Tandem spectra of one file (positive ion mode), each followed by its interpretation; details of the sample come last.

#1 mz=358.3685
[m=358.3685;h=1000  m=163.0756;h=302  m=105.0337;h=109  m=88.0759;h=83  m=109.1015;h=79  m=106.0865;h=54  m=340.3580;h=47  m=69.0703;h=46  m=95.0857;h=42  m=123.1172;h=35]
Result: Best ion formula, uncertain: C22H48NO2+. A better scan would help confirm this. RT 5.7 min.
Annotated peaks: 358.3685 C22H48NO2+ (precursor) | 340.3580 C22H46NO+ (H2O lost) | 109.1015 C8H13+ | 106.0865 C4H12NO2+ | 95.0857 C7H11+ | 88.0759 C4H10NO+ | 69.0703 C5H9+
Possible structures for C22H44O2 [M+NH4]+ (probability): behenic-acid, CCCCCCCCCCCCCCCCCCCCCC(=O)O, p=24% | Butyl stearate, CCCCCCCCCCCCCCCCCC(=O)OCCCC, p=4% | other, p=72%

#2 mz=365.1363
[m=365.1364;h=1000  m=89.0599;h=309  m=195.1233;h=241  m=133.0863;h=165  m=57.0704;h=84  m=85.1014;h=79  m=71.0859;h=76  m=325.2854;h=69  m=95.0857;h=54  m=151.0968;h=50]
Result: Best ion formula, uncertain: C20H22NaO5+. RT 5.6 min.
Annotated peaks: 365.1364 C20H22NaO5+ (precursor) | 151.0968 C6H15O4+ | 95.0857 C7H11+ | 85.1014 C6H13+ | 71.0859 C5H11+ | 57.0704 C4H9+

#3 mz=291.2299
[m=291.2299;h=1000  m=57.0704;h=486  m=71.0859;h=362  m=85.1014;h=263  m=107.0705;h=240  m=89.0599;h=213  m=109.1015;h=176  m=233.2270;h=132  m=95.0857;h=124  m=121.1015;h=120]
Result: Best ion formula, uncertain: C17H32NaO2+. RT 5.7 min.
Annotated peaks: 291.2299 C17H32NaO2+ (precursor) | 233.2270 C17H29+ (H3NaO2 lost) | 109.1015 C8H13+ | 95.0857 C7H11+ | 85.1014 C6H13+ | 71.0859 C5H11+ | 57.0704 C4H9+

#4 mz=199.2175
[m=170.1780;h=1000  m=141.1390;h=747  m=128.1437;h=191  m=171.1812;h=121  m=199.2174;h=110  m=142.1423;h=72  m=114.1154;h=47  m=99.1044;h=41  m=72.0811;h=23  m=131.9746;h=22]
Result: Best ion formula, uncertain: C12H27N2+. RT 5.6 min.
Annotated peaks: 199.2174 C12H27N2+ (precursor) | 141.1390 C8H17N2+ (C4H10 lost) | 128.1437 C8H18N+ (C4H9N lost)

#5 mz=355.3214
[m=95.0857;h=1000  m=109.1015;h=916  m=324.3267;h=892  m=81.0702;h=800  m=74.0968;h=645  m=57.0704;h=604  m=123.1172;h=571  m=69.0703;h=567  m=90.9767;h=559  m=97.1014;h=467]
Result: Ion C22H43O3+, likely [M+H]+ of C22H42O3; structure open. RT 5.7 min.
Annotated peaks: 109.1015 C8H13+ | 97.1014 C7H13+ | 95.0857 C7H11+ | 81.0702 C6H9+ | 69.0703 C5H9+ | 57.0704 C4H9+

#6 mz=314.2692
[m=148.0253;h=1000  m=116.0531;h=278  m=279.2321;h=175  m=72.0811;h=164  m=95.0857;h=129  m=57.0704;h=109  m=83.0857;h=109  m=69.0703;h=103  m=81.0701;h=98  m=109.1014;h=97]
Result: Ion C18H36NO3+, likely [M+NH4]+ of C18H32O3; structure open. Some main peaks are unassigned, so the spectrum may be mixed. RT 5.7 min.

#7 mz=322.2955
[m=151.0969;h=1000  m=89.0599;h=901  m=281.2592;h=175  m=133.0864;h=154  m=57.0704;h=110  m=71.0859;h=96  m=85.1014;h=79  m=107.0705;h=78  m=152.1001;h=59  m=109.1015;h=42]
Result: Likely 2-[2-(2-undecoxyethoxy)ethoxy]ethanol, CCCCCCCCCCCOCCOCCOCCO or a close isomer (C17H36O4, [M+NH4]+). Class: Organooxygen compounds. RT 5.7 min.
Annotated peaks: 151.0969 C6H15O4+ | 109.1015 C8H13+ | 107.0705 C4H11O3+ | 85.1014 C6H13+ | 71.0859 C5H11+ | 57.0704 C4H9+
Possible structures for C17H36O4 [M+NH4]+ (probability): 2-[2-(2-undecoxyethoxy)ethoxy]ethanol, CCCCCCCCCCCOCCOCCOCCO, p=71% | other, p=29%

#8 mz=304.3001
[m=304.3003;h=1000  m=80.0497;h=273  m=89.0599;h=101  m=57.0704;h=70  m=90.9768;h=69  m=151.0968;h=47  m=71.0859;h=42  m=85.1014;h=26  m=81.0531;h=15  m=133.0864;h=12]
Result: Likely Cetylpyridinium, CCCCCCCCCCCCCCCC[n+]1ccccc1 or a close isomer (C21H38N, [M]+). RT 5.6 min.
Annotated peaks: 304.3003 C21H38N+ (precursor) | 85.1014 C6H13+ | 80.0497 C5H6N+ | 71.0859 C5H11+ | 57.0704 C4H9+
Possible structures for C21H38N [M]+ (probability): Cetylpyridinium, CCCCCCCCCCCCCCCC[n+]1ccccc1, p=78% | other, p=22%

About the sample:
Acquired on: Q Exactive
Sample: run type: blank
Data set: U19 T1000 Serum Untargeted Metabolomics
